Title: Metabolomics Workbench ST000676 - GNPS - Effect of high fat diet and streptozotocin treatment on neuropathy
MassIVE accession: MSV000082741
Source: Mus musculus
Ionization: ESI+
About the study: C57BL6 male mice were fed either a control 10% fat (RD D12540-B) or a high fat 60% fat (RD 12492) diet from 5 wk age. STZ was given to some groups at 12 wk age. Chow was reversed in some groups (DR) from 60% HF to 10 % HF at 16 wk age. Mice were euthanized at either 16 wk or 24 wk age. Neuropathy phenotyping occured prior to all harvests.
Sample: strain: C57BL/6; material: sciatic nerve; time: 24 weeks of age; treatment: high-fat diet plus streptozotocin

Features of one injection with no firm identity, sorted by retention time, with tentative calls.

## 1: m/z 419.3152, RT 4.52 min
57.0722 4
71.0867 12
85.1013 7 C6H13+
127.1484 12 C9H19+
149.0236 59 C8H5O3+
167.0357 5
251.2448 2
252.2407 4
275.1653 12 C17H23O3+
293.1752 14 C17H25O4+
337.1866 2
360.3262 6
361.3227 3
401.3126 4
402.3446 3
419.3147 100 C26H43O4+ (precursor)
Interpretation: Ion C26H43O4+, likely [M+H]+ of C26H42O4; structure open. Class: Benzene and substituted derivatives. This scan alone may not settle the call.
Possible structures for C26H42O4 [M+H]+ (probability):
- Diisononyl phthalate, CC(C)CCCCCCOC(=O)c1ccccc1C(=O)OCCCCCCC(C)C 25%
- Bis(3,5,5-trimethylhexyl) phthalate, CC(CCOC(=O)c1ccccc1C(=O)OCCC(C)CC(C)(C)C)CC(C)(C)C 4%
- bis(4,5-dimethylheptyl) benzene-1,2-dicarboxylate, CCC(C)C(C)CCCOC(=O)c1ccccc1C(=O)OCCCC(C)C(C)CC 4%
- something else 67%

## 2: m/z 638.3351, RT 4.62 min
223.0507 4
271.2043 5 C19H27O+
279.1137 6
335.1762 8
453.1202 9 C21H27O7P2+
509.1826 27 C25H35O7P2+
565.2449 28 C29H43O7P2+ (C4H11N lost)
621.3068 100 C33H51O7P2+ (NH3 lost)
638.3332 16 C33H54NO7P2+ (precursor)
Interpretation: Best ion formula, uncertain: C33H54NO7P2+.
Possible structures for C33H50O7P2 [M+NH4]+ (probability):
- CC(C)(C)c1ccc(OP2OCC3(CO2)COP(=O)(Oc2ccc(C(C)(C)C)cc2C(C)(C)C)OC3)c(C(C)(C)C)c1 39%
- something else 61%

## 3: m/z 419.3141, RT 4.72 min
57.0726 5
71.0874 14
85.1012 11 C6H13+
127.1484 12 C9H19+
149.0234 51 C8H5O3+
167.0332 5 C8H7O4+
275.1624 17 C17H23O3+
293.1732 11 C17H25O4+
419.3124 100 C26H43O4+ (precursor)
Interpretation: [M+H]+ of C26H42O4; probably Diisononyl phthalate, CC(C)CCCCCCOC(=O)c1ccccc1C(=O)OCCCCCCC(C)C or a near isomer.
Possible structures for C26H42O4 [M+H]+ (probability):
- Diisononyl phthalate, CC(C)CCCCCCOC(=O)c1ccccc1C(=O)OCCCCCCC(C)C 76%
- Bis(3,5,5-trimethylhexyl) phthalate, CC(CCOC(=O)c1ccccc1C(=O)OCCC(C)CC(C)(C)C)CC(C)(C)C 8%
- something else 16%

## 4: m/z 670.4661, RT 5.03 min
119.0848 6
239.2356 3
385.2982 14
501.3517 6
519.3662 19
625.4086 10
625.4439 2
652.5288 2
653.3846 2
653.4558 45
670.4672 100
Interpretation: Precursor loses C2H7N to 625.4086. Fragments with one fitting formula: 119.0848 C9H11+. No formula scored well. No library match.

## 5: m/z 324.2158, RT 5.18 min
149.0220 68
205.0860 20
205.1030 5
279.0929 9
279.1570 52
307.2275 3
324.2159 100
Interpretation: The ion is C18H30NO4+. This scan alone may not settle the call.

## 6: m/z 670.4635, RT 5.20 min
119.0834 15
133.1002 3
135.0795 3
239.2362 3
281.1415 5
383.2400 4
385.2846 15
501.3629 10
519.3618 21
519.4047 13 C32H55O5+
625.4270 10
653.4147 6
653.4630 100 C40H63NO6+•
653.5142 8
Interpretation: Best ion formula, uncertain: C40H64NO7+. This scan alone may not settle the call.

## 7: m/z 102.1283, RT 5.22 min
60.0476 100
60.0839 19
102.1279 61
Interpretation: Best ion formula, uncertain: C6H16N+.

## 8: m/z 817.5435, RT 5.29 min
217.1579 16 C15H21O+
219.1743 71 C15H23O+
260.1648 6 C16H22NO2+
346.1758 19 C18H24N3O4+
564.3430 74 C33H46N3O5+
632.3287 26
688.3941 32 C40H54N3O7+
744.4597 19 C44H62N3O7+ (C4H11N lost)
782.5107 34 C48H68N3O6+ (H2O + NH3 lost)
817.5457 100 C48H73N4O7+ (precursor)
Interpretation: Ion C48H73N4O7+, likely [M+NH4]+ of C48H69N3O7; structure open.
Possible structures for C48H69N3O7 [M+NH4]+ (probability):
- CC(C)(C)c1cc(Cn2c(=O)n(Cc3cc(C(C)(C)C)c(O)c(C(C)(C)C)c3)c(=O)n(C(O)c3cc(C(C)(C)C)c(O)c(C(C)(C)C)c3)c2=O)cc(C(C)(C)C)c1O (in silico) 12%
- CC(C)(C)c1cc(Cn2c(=O)n(Cc3cc(C(C)(C)C)c(O)c(C(C)(C)C)c3)c(=O)n(Cc3cc(C(C)(C)C)c(O)c(C(C)(C)CO)c3)c2=O)cc(C(C)(C)C)c1O (in silico) 4%
- something else 84%

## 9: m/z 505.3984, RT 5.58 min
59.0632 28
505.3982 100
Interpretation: Best ion formula, uncertain: C30H53N2O4+. Another ion of the same compound would help confirm this.

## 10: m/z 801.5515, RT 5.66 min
203.1428 9 C14H19O+
219.1740 100 C15H23O+
219.7929 5
220.0289 9
220.1454 7 C12H18N3O+
220.2571 6
566.3577 4 C33H48N3O5+
616.3370 3
672.3997 5 C40H54N3O6+
728.4617 17 C44H62N3O6+ (C4H11N lost)
784.5225 47 C48H70N3O6+ (NH3 lost)
798.9927 6
801.5497 58 C48H73N4O6+ (precursor)
Interpretation: Tentatively Irganox 3114, CC(C)(C)c1cc(Cn2c(=O)n(Cc3cc(C(C)(C)C)c(O)c(C(C)(C)C)c3)c(=O)n(Cc3cc(C(C)(C)C)c(O)c(C(C)(C)C)c3)c2=O)cc(C(C)(C)C)c1O (C48H69N3O6, [M+NH4]+). Class: Benzene and substituted derivatives.
Possible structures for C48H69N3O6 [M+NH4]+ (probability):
- Irganox 3114, CC(C)(C)c1cc(Cn2c(=O)n(Cc3cc(C(C)(C)C)c(O)c(C(C)(C)C)c3)c(=O)n(Cc3cc(C(C)(C)C)c(O)c(C(C)(C)C)c3)c2=O)cc(C(C)(C)C)c1O 66%
- something else 34%

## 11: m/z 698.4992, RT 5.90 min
119.0857 11 C9H11+
267.2670 9 C18H35O+
413.3248 32 C24H45O5+
529.3903 19 C33H53O5+
547.3971 61 C33H55O6+
680.5468 3
681.4690 74 C42H65O7+ (NH3 lost)
698.4982 100 C42H68NO7+ (precursor)
Interpretation: Best ion formula, uncertain: C42H68NO7+.
Possible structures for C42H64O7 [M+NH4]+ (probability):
- CCCCCCCCCCCCCCCCCC(=O)OCC(O)C1OC(c2ccc(C)c(C)c2)OC2COC(c3ccc(C)c(C)c3)OC21 23%
- something else 77%

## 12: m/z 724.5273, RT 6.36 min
184.0680 1
263.2325 1
337.2717 23 C21H37O3+
339.2878 4 C21H39O3+
359.2577 1
360.2616 2
361.2664 2
365.2618 2
386.2351 1
386.2525 1
388.2629 15
460.2843 2 C23H43NO6P+
462.2932 1
544.5129 1
573.3093 1
574.3287 1
583.5062 11 C39H67O3+
630.3779 1
668.3416 1
668.3792 1
706.5418 2
724.5278 100 C41H75NO7P+ (precursor)
Interpretation: Probably PE O-36:5, C41H74NO7P, as [M+H]+.

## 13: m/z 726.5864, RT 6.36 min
262.2523 28 C18H32N+
280.2626 3
528.5123 14 C36H66NO+
546.5230 49 C36H68NO2+
564.5325 8 C36H70NO3+
708.5751 100 C42H78NO7+ (H2O lost)
726.5864 44 C42H80NO8+ (precursor)
Interpretation: A weak lead: HexCer 36:2;O2, C42H79NO8, [M+H]+.

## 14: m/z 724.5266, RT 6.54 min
335.2573 5 C21H35O3+
337.2735 18 C21H37O3+
339.2892 44 C21H39O3+
386.2448 23 C20H37NO4P+
388.2603 10 C20H39NO4P+
390.2751 3 C20H41NO4P+
460.2824 2 C23H43NO6P+
462.2965 4 C23H45NO6P+
583.5073 25 C39H67O3+
706.5172 3 C41H73NO6P+ (H2O lost)
724.5244 100 C41H75NO7P+ (precursor)
Interpretation: A weak lead: PE O-36:5, C41H74NO7P, [M+H]+.

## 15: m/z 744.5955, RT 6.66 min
264.2691 16 C18H34N+
534.5220 7 C35H68NO2+
546.5246 35 C36H68NO2+
548.5386 4 C36H70NO2+
564.5344 43 C36H70NO3+
582.5466 5 C36H72NO4+
603.5251 15
726.5877 100 C42H80NO8+ (H2O lost)
744.5931 47 C42H82NO9+ (precursor)
Interpretation: A weak lead: HexCer 36:1;O3, C42H81NO9, [M+H]+.

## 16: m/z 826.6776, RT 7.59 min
264.2688 3
628.6012 11 C42H78NO2+
629.6050 5
646.6108 69 C42H80NO3+
664.6221 100 C42H82NO4+
767.4957 8
791.6533 16
808.6614 28 C48H90NO8+ (H2O lost)
809.6673 13
826.6714 85 C48H92NO9+ (precursor)
Interpretation: A weak lead: HexCer 42:2;O3, C48H91NO9, [M+H]+.

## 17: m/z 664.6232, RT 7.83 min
252.2695 4
264.2693 21 C18H34N+
495.2591 6
496.2706 13
552.3212 9
608.3866 18
616.6005 9 C41H78NO2+ (CH4O2 lost)
628.5986 25 C42H78NO2+ (2 H2O lost)
629.5250 3
646.6102 100 C42H80NO3+ (H2O lost)
647.5482 6
664.6154 30
Interpretation: A weak lead: Cer 42:2;O3, C42H81NO4, [M+H]+.

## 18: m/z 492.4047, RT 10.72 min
102.1283 100 C6H16N+
492.4051 58 C30H54NO4+ (precursor)
Interpretation: Best ion formula, uncertain: C30H54NO4+.

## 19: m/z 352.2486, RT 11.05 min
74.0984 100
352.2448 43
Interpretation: Best ion formula, uncertain: C20H34NO4+. This scan alone may not settle the call.

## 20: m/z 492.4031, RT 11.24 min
102.1278 100 C6H16N+
475.4519 5
492.4039 75 C30H54NO4+ (precursor)
Interpretation: Best ion formula, uncertain: C30H54NO4+.

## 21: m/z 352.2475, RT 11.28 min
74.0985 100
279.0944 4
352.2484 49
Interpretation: The ion is C20H34NO4+. This scan alone may not settle the call.
